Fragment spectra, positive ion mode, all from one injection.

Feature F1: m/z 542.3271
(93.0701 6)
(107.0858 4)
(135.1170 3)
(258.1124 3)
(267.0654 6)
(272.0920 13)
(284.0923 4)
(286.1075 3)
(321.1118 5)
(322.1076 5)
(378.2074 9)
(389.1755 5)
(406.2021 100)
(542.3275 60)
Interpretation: Tentative formulas, best first: C35H44NO4+ (score 0.70, explains 100%). If C35H44NO4+: fragment formulas: 406.2021 C25H28NO4+, 389.1755 C25H25O4+, 378.2074 C24H28NO3+, 322.1076 C19H16NO4+, 321.1118 C20H17O4+, 272.0920 C15H14NO4+, 267.0654 C16H11O4+, 107.0858 C8H11+, 93.0701 C7H9+. Eluted at 14.3 min.

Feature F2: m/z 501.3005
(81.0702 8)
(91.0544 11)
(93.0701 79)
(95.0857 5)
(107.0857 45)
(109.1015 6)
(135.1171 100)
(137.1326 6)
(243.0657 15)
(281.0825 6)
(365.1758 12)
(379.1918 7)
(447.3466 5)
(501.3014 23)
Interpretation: Tentative formulas, best first: C33H41O4+ (score 0.72, explains 97%). If C33H41O4+: peaks explained: 379.1918 C24H27O4+, 365.1758 C23H25O4+, 281.0825 C17H13O4+, 243.0657 C14H11O4+, 137.1326 C10H17+, 135.1171 C10H15+, 109.1015 C8H13+, 107.0857 C8H11+, 95.0857 C7H11+, 93.0701 C7H9+, 91.0544 C7H7+, 81.0702 C6H9+. Eluted at 14.3 min.

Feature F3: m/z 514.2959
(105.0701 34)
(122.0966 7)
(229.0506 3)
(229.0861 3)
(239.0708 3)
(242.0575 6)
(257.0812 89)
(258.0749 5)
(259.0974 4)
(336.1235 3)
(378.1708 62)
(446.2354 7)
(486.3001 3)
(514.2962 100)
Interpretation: Tentative formulas, best first: C33H40NO4+ (score 0.70, explains 96%). If C33H40NO4+: peaks explained: 446.2354 C28H32NO4+, 378.1708 C23H24NO4+, 259.0974 C15H15O4+, 257.0812 C15H13O4+, 122.0966 C8H12N+, 105.0701 C8H9+. Eluted at 14.3 min.

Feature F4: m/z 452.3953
(71.0859 21) C5H11+
(83.0858 5) C6H11+
(85.1014 18) C6H13+
(89.0599 100)
(133.0860 54)
(151.0970 3)
(177.1125 10)
(239.1494 24) C10H23O6+
(257.0807 11)
(274.1083 4)
(309.1125 9)
(435.3671 20) C24H51O6+ (loss of NH3)
(447.3475 9)
(452.3889 34)
Interpretation: [M+NH4]+ of C24H50O6; probably CCCCCCCCCCCCCCOCCOCCOCCOCCOCCO or a near isomer. Likely class: Organooxygen compounds. Estimated probability 0.72. Eluted at 14.3 min.
Possible structures for C24H50O6 [M+NH4]+ (probability): CCCCCCCCCCCCCCOCCOCCOCCOCCOCCO (72%) | none of these (28%)

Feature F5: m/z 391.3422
(71.0859 17) C5H11+
(73.0653 3)
(81.0701 4)
(83.0856 4) C6H11+
(85.1015 16) C6H13+
(89.0599 100)
(107.0706 6) C4H11O3+
(109.1013 4)
(133.0861 33)
(149.0238 3)
(151.0964 4) C6H15O4+
(177.1132 9)
(195.1225 19) C8H19O5+ (loss of C14H28)
(391.3401 5) C22H47O5+ (precursor)
Interpretation: [M+H]+ of C22H46O5; probably 2-[2-[2-(2-tetradecoxyethoxy)ethoxy]ethoxy]ethanol, CCCCCCCCCCCCCCOCCOCCOCCOCCO or a near isomer. Likely class: Organooxygen compounds. Estimated probability 0.70. Eluted at 14.3 min.
Possible structures for C22H46O5 [M+H]+ (probability): 2-[2-[2-(2-tetradecoxyethoxy)ethoxy]ethoxy]ethanol, CCCCCCCCCCCCCCOCCOCCOCCOCCO (70%) | none of these (30%)

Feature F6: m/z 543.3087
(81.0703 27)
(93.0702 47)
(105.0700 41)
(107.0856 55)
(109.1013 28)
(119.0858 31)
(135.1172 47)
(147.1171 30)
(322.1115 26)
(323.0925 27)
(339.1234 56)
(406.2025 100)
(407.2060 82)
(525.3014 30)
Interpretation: Small ions: 147.1171 C11H15+, 135.1172 C10H15+, 119.0858 C9H11+, 109.1013 C8H13+, 107.0856 C8H11+, 105.0700 C8H9+, 93.0702 C7H9+, 81.0703 C6H9+. Tentative formulas, best first: C27H47N2O7S+ (score 0.40, explains 96%). Eluted at 14.3 min.

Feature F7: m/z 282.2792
(81.0701 22) C6H9+
(83.0858 51) C6H11+ (loss of C12H25NO)
(93.0699 15) C7H9+ (loss of C11H27NO)
(95.0858 30) C7H11+ (loss of C11H25NO)
(97.1015 43) C7H13+ (loss of C11H23NO)
(100.0760 18) C5H10NO+ (loss of C13H26)
(109.1015 21) C8H13+ (loss of C10H23NO)
(111.1170 19) C8H15+ (loss of C10H21NO)
(121.1015 23) C9H13+ (loss of C9H23NO)
(135.1173 21) C10H15+ (loss of C8H21NO)
(149.1328 17) C11H17+ (loss of C7H19NO)
(247.2424 33) C18H31+ (loss of H2O + NH3)
(265.2532 27) C18H33O+ (loss of NH3)
(282.2793 100) C18H36NO+ (precursor)
Interpretation: A weak lead: FA 18:1 amide, C18H35NO, [M+H]+. Estimated probability 0.52. Eluted at 14.4 min.

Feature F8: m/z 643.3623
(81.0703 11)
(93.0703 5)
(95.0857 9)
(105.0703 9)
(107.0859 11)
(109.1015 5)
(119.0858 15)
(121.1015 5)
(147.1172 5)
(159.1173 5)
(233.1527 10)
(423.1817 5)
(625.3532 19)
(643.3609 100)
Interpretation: Losses from the precursor: H2O to 625.3532. Small ions: 159.1173 C12H15+, 147.1172 C11H15+, 121.1015 C9H13+, 119.0858 C9H11+, 109.1015 C8H13+, 107.0859 C8H11+, 105.0703 C8H9+, 95.0857 C7H11+, 93.0703 C7H9+, 81.0703 C6H9+. Tentative formulas, best first: C38H52NaO7+ (score 0.41, explains 93%). Eluted at 14.4 min.

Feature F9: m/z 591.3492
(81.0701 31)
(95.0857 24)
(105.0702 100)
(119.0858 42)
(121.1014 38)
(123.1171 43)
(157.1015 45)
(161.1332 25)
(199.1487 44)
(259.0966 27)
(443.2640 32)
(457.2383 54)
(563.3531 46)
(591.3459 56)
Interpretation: Losses from the precursor: CO to 563.3531. Small ions: 161.1332 C12H17+, 157.1015 C12H13+, 123.1171 C9H15+, 121.1014 C9H13+, 119.0858 C9H11+, 105.0702 C8H9+, 95.0857 C7H11+, 81.0701 C6H9+. Tentative formulas, best first: C28H51N2O11+ (score 0.30, explains 96%); C40H47O4+ (score 0.09, explains 91%). Eluted at 14.4 min.

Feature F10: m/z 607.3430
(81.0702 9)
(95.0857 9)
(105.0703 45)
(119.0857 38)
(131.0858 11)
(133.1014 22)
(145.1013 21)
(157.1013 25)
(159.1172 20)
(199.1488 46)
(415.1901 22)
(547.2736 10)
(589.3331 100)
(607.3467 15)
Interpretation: Losses from the precursor: H2O to 589.3331. Tentative formulas, best first: C40H47O5+ (score 0.54, explains 93%); C28H51N2O12+ (score 0.34, explains 91%). If right, neutral C40H46O5, [M+H]+. If C40H47O5+: main product ions: 589.3331 C40H45O4+, 415.1901 C27H27O4+, 199.1488 C15H19+, 159.1172 C12H15+, 157.1013 C12H13+, 145.1013 C11H13+, 133.1014 C10H13+, 131.0858 C10H11+, 119.0857 C9H11+, 105.0703 C8H9+, 95.0857 C7H11+, 81.0702 C6H9+. Eluted at 14.4 min.

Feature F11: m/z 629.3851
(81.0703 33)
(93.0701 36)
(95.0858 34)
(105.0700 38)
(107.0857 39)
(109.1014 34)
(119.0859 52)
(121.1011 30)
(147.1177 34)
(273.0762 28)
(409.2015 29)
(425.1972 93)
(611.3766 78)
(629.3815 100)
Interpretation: Losses from the precursor: H2O to 611.3766. Tentative formulas, best first: C40H53O6+ (score 0.87, explains 100%). If right, neutral C40H52O6, [M+H]+. If C40H53O6+: fragments: 611.3766 C40H51O5+, 425.1972 C25H29O6+, 409.2015 C25H29O5+, 273.0762 C15H13O5+, 147.1177 C11H15+, 121.1011 C9H13+, 119.0859 C9H11+, 109.1014 C8H13+, 107.0857 C8H11+, 105.0700 C8H9+, 95.0858 C7H11+, 93.0701 C7H9+, 81.0703 C6H9+. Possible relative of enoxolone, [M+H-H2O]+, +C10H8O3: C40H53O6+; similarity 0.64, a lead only. Eluted at 14.4 min.

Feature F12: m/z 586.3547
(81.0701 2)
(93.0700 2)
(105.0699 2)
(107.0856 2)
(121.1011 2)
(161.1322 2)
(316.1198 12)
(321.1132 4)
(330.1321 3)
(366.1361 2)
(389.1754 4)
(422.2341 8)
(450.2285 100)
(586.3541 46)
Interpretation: Tentative formulas, best first: C37H48NO5+ (score 0.15, explains 88%). Eluted at 14.4 min.

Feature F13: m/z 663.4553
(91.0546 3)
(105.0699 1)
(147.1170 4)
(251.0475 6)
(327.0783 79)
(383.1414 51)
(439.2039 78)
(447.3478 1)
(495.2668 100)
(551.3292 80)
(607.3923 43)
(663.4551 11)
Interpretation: Losses from the precursor: C4H8 to 607.3923. Tentative formulas, best first: C42H64O4P+ (score 0.24, explains 100%). Eluted at 14.4 min.

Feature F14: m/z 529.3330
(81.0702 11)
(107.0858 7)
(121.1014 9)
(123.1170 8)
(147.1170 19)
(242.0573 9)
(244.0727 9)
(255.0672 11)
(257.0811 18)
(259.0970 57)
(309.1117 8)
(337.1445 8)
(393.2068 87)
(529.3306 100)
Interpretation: Small ions: 147.1170 C11H15+, 123.1170 C9H15+, 121.1014 C9H13+, 107.0858 C8H11+, 81.0702 C6H9+. Tentative formulas, best first: C35H45O4+ (score 0.25, explains 95%). Eluted at 14.4 min.

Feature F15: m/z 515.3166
(91.0543 16) C7H7+
(93.0700 76) C7H9+
(107.0858 52) C8H11+
(135.1171 80) C10H15+
(197.0365 61)
(215.0473 28)
(257.0811 81) C15H13O4+
(291.0782 100)
(295.0972 19) C18H15O4+
(347.1414 88)
(379.1917 36) C24H27O4+ (loss of C10H16)
(403.2044 91)
(459.2665 49)
(515.3159 41) C34H43O4+ (precursor)
Interpretation: Best ion formula, uncertain: C34H43O4+. Estimated probability 0.53. Eluted at 14.5 min.

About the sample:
Organism: Solanum lycopersicum
MS platform: Q Exactive
Preparation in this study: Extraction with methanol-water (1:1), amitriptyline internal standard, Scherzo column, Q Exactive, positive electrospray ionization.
Sample metadata: extract: moist swab (50% ethanol); material: Surface; method: Scherzo column, positive ESI, Q Exactive
Data set: Tomato Endophyte Positive Mode
